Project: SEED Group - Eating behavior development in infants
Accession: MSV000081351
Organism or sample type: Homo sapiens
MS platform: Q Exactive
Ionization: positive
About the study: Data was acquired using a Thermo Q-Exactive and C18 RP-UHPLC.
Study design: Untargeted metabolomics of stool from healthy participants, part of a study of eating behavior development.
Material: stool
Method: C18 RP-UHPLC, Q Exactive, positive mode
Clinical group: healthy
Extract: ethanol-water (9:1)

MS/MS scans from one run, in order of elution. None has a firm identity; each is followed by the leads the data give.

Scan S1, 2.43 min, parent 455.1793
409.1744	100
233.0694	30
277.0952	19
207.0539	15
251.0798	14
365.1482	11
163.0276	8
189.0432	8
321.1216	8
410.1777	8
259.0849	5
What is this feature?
Reads as metal adduct ion. Estimated probability 0.56.

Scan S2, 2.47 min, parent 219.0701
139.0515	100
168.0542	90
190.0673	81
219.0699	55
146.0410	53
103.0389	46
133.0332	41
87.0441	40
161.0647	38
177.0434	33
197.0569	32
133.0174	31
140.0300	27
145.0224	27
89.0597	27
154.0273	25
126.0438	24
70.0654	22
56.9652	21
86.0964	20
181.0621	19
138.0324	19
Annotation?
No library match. No formula scored well. By mass alone: 103.0389 C4H7O3+, 89.0597 C4H9O2+, 87.0441 C4H7O2+. Commonly read as 89.0597 (polyethylene glycol unit), though other structures fit.

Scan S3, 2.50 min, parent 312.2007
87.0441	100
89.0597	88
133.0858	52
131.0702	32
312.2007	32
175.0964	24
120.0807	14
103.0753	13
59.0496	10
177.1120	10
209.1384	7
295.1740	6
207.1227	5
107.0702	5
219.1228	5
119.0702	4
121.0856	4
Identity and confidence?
Ion C13H30NO7+, likely [M+NH4]+ of C13H26O7; structure open. Estimated probability 0.80.
Ranked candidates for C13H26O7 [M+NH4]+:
- 0.29 COCCOCCOCCOCCOCCC(=O)OC
- 0.04 OCCOCCOCCOCCOCCOCC1CO1
- 0.04 COCCOCCOCCOCCOCCOCC=O
- 0.63 other
Peaks:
- 59.0496 C3H7O+
- 87.0441 C4H7O2+
- 89.0597 C4H9O2+
- 103.0753 C5H11O2+
- 107.0702 C4H11O3+
- 119.0702 C5H11O3+
- 131.0702 C6H11O3+
- 177.1120 C8H17O4+
- 207.1227 C9H19O5+
- 209.1384 C9H21O5+
- 219.1228 C10H19O5+ loss of C3H11NO2
- 295.1740 C13H27O7+ loss of NH3
- 312.2007 C13H30NO7+ precursor

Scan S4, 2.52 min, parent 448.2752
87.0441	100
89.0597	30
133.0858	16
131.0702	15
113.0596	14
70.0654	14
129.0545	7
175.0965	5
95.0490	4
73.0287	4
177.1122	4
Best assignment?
Ion formula probably C18H42NO11+. Estimated probability 0.66.
Peaks:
- 73.0287 C3H5O2+
- 87.0441 C4H7O2+
- 89.0597 C4H9O2+
- 95.0490 C6H7O+
- 113.0596 C6H9O2+
- 129.0545 C6H9O3+
- 131.0702 C6H11O3+
- 175.0965 C8H15O4+
- 177.1122 C8H17O4+

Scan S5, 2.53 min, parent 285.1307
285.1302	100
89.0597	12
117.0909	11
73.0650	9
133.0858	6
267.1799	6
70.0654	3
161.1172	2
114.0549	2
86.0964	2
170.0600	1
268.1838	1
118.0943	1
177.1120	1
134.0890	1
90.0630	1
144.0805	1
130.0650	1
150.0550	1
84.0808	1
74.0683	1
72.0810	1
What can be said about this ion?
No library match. No formula scored well. By mass alone: 161.1172 C8H17O3+, 144.0805 C10H10N+, 130.0650 C9H8N+, 114.0549 C5H8NO2+, 89.0597 C4H9O2+, 86.0964 C5H12N+, 84.0808 C5H10N+, 73.0650 C4H9O+, 70.0654 C4H8N+. Commonly read as 89.0597 (polyethylene glycol unit), 70.0654 (proline immonium), though other structures fit.

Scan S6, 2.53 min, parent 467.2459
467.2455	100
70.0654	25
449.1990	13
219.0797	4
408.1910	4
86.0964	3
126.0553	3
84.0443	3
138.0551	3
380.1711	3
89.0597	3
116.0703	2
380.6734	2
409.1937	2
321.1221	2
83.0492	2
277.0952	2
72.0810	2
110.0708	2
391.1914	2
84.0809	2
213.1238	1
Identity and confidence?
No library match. No formula scored well. By mass alone: 138.0551 C7H8NO2+, 126.0553 C6H8NO2+, 116.0703 C5H10NO2+, 110.0708 C5H8N3+, 89.0597 C4H9O2+, 86.0964 C5H12N+, 84.0809 C5H10N+, 84.0443 C4H6NO+, 83.0492 C5H7O+, 72.0810 C4H10N+, 70.0654 C4H8N+. Commonly read as 70.0654 (proline immonium), though other structures fit.

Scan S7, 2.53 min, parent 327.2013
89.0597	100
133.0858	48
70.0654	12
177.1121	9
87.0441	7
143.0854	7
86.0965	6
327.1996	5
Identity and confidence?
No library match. No formula scored well. By mass alone: 89.0597 C4H9O2+, 87.0441 C4H7O2+, 86.0965 C5H12N+, 70.0654 C4H8N+. Commonly read as 89.0597 (polyethylene glycol unit), though other structures fit.

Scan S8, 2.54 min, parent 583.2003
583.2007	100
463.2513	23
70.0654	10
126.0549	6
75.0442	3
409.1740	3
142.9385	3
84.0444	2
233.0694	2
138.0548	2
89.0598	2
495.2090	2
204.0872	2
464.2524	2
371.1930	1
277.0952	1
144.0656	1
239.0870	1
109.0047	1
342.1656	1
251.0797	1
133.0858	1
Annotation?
Ion formula probably C23H36KN4O11+. Another ion of the same compound would help confirm this. Estimated probability 0.50.
Peaks:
- 70.0654 C4H8N+
- 75.0442 C3H7O2+
- 84.0444 C4H6NO+
- 89.0598 C4H9O2+
- 109.0047 C4H6KO+
- 126.0549 C6H8NO2+
- 138.0548 C7H8NO2+
- 142.9385 C2KO5+
- 144.0656 C6H10NO3+
- 204.0872 C8H14NO5+
- 233.0694 C10H14KN2O2+
- 239.0870 C7H15N2O7+
- 251.0797 C10H16KN2O3+
- 277.0952 C12H18KN2O3+
- 342.1656 C15H24N3O6+
- 409.1740 C18H30KN2O6+
- 583.2007 C23H36KN4O11+ precursor

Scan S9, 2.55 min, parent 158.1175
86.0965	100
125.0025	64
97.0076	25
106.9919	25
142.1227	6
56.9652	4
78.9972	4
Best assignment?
The ion is C8H16NO2+. A better scan would help confirm this. Some main peaks are unassigned, so the spectrum may be mixed.

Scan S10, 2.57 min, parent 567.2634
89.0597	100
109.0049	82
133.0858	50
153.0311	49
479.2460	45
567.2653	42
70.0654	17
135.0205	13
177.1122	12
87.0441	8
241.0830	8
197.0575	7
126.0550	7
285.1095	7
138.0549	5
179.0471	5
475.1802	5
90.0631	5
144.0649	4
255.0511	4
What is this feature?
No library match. No formula scored well. By mass alone: 138.0549 C7H8NO2+, 126.0550 C6H8NO2+, 89.0597 C4H9O2+, 87.0441 C4H7O2+, 70.0654 C4H8N+. Commonly read as 89.0597 (polyethylene glycol unit), 70.0654 (proline immonium), though other structures fit.

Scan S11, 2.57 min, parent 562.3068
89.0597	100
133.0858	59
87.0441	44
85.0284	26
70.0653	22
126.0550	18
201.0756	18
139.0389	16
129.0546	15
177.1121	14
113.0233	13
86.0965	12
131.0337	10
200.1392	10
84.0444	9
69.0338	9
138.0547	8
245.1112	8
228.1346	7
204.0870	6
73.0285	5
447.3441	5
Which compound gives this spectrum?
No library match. No formula scored well. By mass alone: 139.0389 C7H7O3+, 129.0546 C6H9O3+, 126.0550 C6H8NO2+, 113.0233 C5H5O3+, 89.0597 C4H9O2+, 87.0441 C4H7O2+, 86.0965 C5H12N+, 85.0284 C4H5O2+, 84.0444 C4H6NO+, 73.0285 C3H5O2+, 70.0653 C4H8N+, 69.0338 C4H5O+. Commonly read as 89.0597 (polyethylene glycol unit), 70.0653 (proline immonium), though other structures fit.

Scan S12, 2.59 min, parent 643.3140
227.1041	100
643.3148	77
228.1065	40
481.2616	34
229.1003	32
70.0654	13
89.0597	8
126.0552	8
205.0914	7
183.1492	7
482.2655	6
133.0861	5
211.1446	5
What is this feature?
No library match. No formula scored well. Precursor loses C6H10O5 to 481.2616. By mass alone: 126.0552 C6H8NO2+, 89.0597 C4H9O2+, 70.0654 C4H8N+.

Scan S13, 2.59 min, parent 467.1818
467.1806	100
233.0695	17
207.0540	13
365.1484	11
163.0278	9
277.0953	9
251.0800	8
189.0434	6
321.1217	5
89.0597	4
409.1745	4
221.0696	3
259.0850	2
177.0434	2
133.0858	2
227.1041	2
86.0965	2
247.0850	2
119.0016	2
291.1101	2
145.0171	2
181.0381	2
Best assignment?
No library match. No formula scored well. By mass alone: 89.0597 C4H9O2+, 86.0965 C5H12N+. Commonly read as 89.0597 (polyethylene glycol unit), though other structures fit.

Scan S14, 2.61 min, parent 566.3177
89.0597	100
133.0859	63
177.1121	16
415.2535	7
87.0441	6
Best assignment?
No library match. No formula scored well. By mass alone: 89.0597 C4H9O2+, 87.0441 C4H7O2+. Commonly read as 89.0597 (polyethylene glycol unit), though other structures fit.

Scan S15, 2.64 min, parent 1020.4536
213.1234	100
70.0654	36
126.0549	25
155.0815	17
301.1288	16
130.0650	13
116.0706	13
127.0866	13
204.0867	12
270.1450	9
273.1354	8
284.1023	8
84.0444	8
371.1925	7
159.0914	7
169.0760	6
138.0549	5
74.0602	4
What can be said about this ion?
Ion formula probably C45H66N9O18+. Estimated probability 0.51.
Peaks:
- 70.0654 C4H8N+
- 74.0602 C3H8NO+
- 84.0444 C4H6NO+
- 116.0706 C5H10NO2+
- 126.0549 C6H8NO2+
- 127.0866 C6H11N2O+
- 130.0650 C9H8N+
- 138.0549 C7H8NO2+
- 155.0815 C7H11N2O2+
- 159.0914 C10H11N2+
- 169.0760 C11H9N2+
- 204.0867 C8H14NO5+
- 213.1234 C10H17N2O3+
- 273.1354 C14H17N4O2+
- 284.1023 C15H14N3O3+
